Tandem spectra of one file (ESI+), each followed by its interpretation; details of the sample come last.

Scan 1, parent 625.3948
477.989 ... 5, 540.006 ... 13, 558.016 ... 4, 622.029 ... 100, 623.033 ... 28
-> Best ion formula, uncertain: C34H57O10+. The call may need more than this one scan. Much of the strong signal is not assigned to this ion. tR 6.8 min.

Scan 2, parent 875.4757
109.029 ... 1 <C6H5O2+>, 169.050 ... 1 <C8H9O4+>, 187.060 ... 1 <C8H11O5+>, 188.064 ... 1, 241.072 ... 1 <C11H13O6+>, 247.086 ... 1, 356.265 ... 1, 401.128 ... 1 <C12H26NaO13+>, 427.181 ... 1, 437.194 ... 1 <C24H30NaO6+>, 438.200 ... 1, 446.223 ... 1, 446.731 ... 1, 447.231 ... 1, 505.295 ... 1 <C30H42NaO5+>, 660.835 ... 1, 819.491 ... 1, 841.490 ... 1, 872.957 ... 1, 873.971 ... 1, 875.477 ... 100 <precursor>
-> Likely formula C45H72O15 ([M+Na]+, ion C45H72NaO15+). This ion alone may not settle the call. tR 5.9 min.

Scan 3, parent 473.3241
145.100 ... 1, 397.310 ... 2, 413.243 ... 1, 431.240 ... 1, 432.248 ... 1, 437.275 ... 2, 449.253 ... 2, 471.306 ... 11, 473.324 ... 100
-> Best ion formula, uncertain: C27H46NaO5+. This scan alone may not settle the call. tR 6.2 min.

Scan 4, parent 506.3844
86.097 ... 17 <C5H12N+>, 132.102 ... 95 <C6H14NO2+>, 133.103 ... 18, 135.117 ... 11 <C10H15+>, 145.102 ... 9 <C11H13+>, 149.133 ... 11 <C11H17+>, 159.119 ... 10, 161.130 ... 13, 173.133 ... 13 <C13H17+>, 201.164 ... 10 <C15H21+>, 203.142 ... 11, 211.149 ... 14 <C16H19+>, 213.163 ... 11, 214.143 ... 13 <C11H20NO3+>, 215.180 ... 25 <C16H23+>, 225.166 ... 10, 227.182 ... 11, 229.159 ... 17 <C16H21O+>, 229.197 ... 14, 243.211 ... 12 <C18H27+>, 297.227 ... 14, 321.260 ... 41, 322.260 ... 18 <C16H36NO5+>, 339.267 ... 65, 340.274 ... 21, 470.365 ... 100 <C30H48NO3+ (loss of 2 H2O)>, 471.366 ... 37, 488.377 ... 10 <C30H50NO4+ (loss of H2O)>
-> [M+H]+ of C30H51NO5; probably leucinodeoxycholic acid, CC(C)CC(NC(=O)CCC(C)C1CCC2C3CCC4CC(O)CCC4(C)C3CC(O)C12C)C(=O)O or a near isomer. Class: Steroids and steroid derivatives. tR 6.3 min.
Structure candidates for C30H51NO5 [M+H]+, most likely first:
- leucinodeoxycholic acid, CC(C)CC(NC(=O)CCC(C)C1CCC2C3CCC4CC(O)CCC4(C)C3CC(O)C12C)C(=O)O (0.74)
- Ile-DCA, CCC(C)C(NC(=O)CCC(C)C1CCC2C3CCC4CC(O)CCC4(C)C3CC(O)C12C)C(=O)O (0.03)
- none of these (0.23)

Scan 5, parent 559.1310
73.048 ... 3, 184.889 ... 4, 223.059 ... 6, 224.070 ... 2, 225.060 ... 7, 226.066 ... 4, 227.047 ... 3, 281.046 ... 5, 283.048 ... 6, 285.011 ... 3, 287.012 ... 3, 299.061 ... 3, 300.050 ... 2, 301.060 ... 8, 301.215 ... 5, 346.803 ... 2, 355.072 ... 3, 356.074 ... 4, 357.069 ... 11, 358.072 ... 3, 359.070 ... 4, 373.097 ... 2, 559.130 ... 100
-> Reads as siloxane background ion. This scan alone may not settle the call. tR 8.5 min.

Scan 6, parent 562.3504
166.084 ... 2 <C7H13NNaO2+>, 188.067 ... 9, 189.073 ... 1, 397.274 ... 9, 398.275 ... 4, 399.280 ... 2, 544.337 ... 5, 560.348 ... 2, 562.352 ... 100
-> [M+Na]+ of C33H49NO5; probably Phenylalanine conjugated chenodeoxycholic acid, CC(CCC(=O)NC(Cc1ccccc1)C(=O)O)C1CCC2C3C(O)CC4CC(O)CCC4(C)C3CCC12C or a near isomer. Class: Steroids and steroid derivatives. This scan alone may not settle the call. tR 6.4 min.

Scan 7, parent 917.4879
109.029 ... 1 <C6H5O2+>, 169.050 ... 1 <C8H9O4+>, 170.053 ... 1, 229.072 ... 1 <C10H13O6+>, 439.363 ... 1, 467.222 ... 1, 467.730 ... 1, 677.284 ... 1 <C34H45O14+>, 914.471 ... 2, 914.992 ... 1, 915.499 ... 1, 915.982 ... 1, 917.488 ... 100 <precursor>
-> Likely formula C47H74O16 ([M+Na]+, ion C47H74NaO16+). This ion alone may not settle the call. tR 6.3 min.

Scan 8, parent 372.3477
85.103 ... 4, 283.265 ... 100 <C18H35O2+ (loss of C4H11NO)>, 284.264 ... 15, 372.343 ... 5
-> [M]+ of C22H46NO3; probably 2-hexadecanoyloxyethyl-(2-hydroxyethyl)-dimethylazanium, CCCCCCCCCCCCCCCC(=O)OCC[N+](C)(C)CCO or a near isomer. tR 7.0 min.
Structure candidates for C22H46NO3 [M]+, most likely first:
- 2-hexadecanoyloxyethyl-(2-hydroxyethyl)-dimethylazanium, CCCCCCCCCCCCCCCC(=O)OCC[N+](C)(C)CCO (0.72)
- none of these (0.28)

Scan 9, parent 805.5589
357.280 ... 7 <C24H37O2+>, 413.267 ... 100 <C24H38NaO4+>, 414.270 ... 26, 415.282 ... 31 <C24H40NaO4+>, 416.287 ... 7
-> Tentatively CC(CCC(=O)O)C1CCC2C3C(O)CC4CC(OC(=O)CCC(C)C5CCC6C7C(O)CC8CC(O)CCC8(C)C7CC(O)C56C)CCC4(C)C3CCC12C or a related isomer (C48H78O8, [M+Na]+). This ion alone may not settle the call. tR 6.1 min.

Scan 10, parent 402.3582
135.115 ... 5, 201.168 ... 4, 283.265 ... 100 <C18H35O2+>, 284.267 ... 25, 311.292 ... 9, 312.304 ... 5, 402.364 ... 8
-> Ion formula C23H48NO4+; adduct and structure open. This scan alone may not settle the call. tR 6.8 min.

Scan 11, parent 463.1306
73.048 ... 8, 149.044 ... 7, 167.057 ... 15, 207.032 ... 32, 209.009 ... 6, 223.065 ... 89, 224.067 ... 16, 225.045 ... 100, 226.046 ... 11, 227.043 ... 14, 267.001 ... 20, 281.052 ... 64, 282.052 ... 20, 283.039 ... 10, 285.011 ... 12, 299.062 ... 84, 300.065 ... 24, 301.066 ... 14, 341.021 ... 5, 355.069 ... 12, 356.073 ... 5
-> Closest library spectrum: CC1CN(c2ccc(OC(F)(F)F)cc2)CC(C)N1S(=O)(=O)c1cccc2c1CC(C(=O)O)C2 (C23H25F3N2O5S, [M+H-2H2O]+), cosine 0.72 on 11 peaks; too weak to name it. No formula scored well. Small ions: 167.057 C6H7N4O2+. tR 7.8 min.

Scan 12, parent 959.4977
109.029 ... 1 <C6H5O2+>, 110.032 ... 1, 169.050 ... 4 <C8H9O4+>, 170.053 ... 2, 271.082 ... 1 <C12H15O7+>, 331.103 ... 1 <C14H19O9+>, 332.104 ... 1 <C19H17NaO4+•>, 458.230 ... 1, 485.124 ... 1 <C28H21O8+>, 488.232 ... 2, 488.736 ... 1, 899.481 ... 1, 956.486 ... 2, 956.991 ... 2, 957.490 ... 1, 959.498 ... 100 <precursor>
-> Likely formula C49H76O17 ([M+Na]+, ion C49H76NaO17+). Class: Prenol lipids. This ion alone may not settle the call. tR 6.7 min.

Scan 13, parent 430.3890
85.028 ... 5 <C4H5O2+>, 311.296 ... 100 <C20H39O2+>, 312.301 ... 27, 430.390 ... 5 <precursor>
-> Best ion formula, uncertain: C25H52NO4+. tR 7.4 min.
Structure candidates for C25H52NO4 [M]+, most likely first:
- bis(2-hydroxyethyl)-methyl-(2-octadecanoyloxyethyl)azanium, CCCCCCCCCCCCCCCCCC(=O)OCC[N+](C)(CCO)CCO (0.45)
- none of these (0.55)

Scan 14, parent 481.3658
95.087 ... 20, 107.086 ... 12 <C8H11+>, 109.102 ... 11 <C8H13+>, 111.081 ... 13 <C7H11O+>, 119.085 ... 9 <C9H11+>, 121.101 ... 21 <C9H13+>, 133.101 ... 13, 135.116 ... 23, 139.111 ... 9 <C7H16NaO+>, 147.117 ... 11 <C11H15+>, 149.133 ... 28 <C11H17+>, 159.116 ... 11, 161.133 ... 25 <C12H17+>, 163.149 ... 28 <C12H19+>, 165.091 ... 16 <C10H13O2+>, 165.126 ... 9 <C9H18NaO+>, 175.148 ... 24 <C13H19+>, 177.165 ... 19 <C13H21+>, 189.165 ... 20, 203.179 ... 40, 207.173 ... 14 <C12H24NaO+>, 215.180 ... 14 <C16H23+>, 221.191 ... 12 <C15H25O+>, 229.195 ... 18 <C17H25+>, 247.205 ... 11 <C17H27O+>, 423.363 ... 29, 441.370 ... 14, 481.366 ... 100 <precursor>
-> Likely formula C30H50O3 ([M+Na]+, ion C30H50NaO3+). tR 7.4 min.

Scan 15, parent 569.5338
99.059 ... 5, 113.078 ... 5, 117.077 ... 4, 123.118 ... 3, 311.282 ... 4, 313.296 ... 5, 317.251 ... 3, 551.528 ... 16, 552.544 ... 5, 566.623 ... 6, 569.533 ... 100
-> Reads as inorganic or metal-containing ion. This scan alone may not settle the call. tR 8.4 min.

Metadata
Organism or sample type: Acinonyx jubatus
Mass spectrometer: maXis
Study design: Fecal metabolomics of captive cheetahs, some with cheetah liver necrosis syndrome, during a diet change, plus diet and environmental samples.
Health: healthy
Material: feces
Study: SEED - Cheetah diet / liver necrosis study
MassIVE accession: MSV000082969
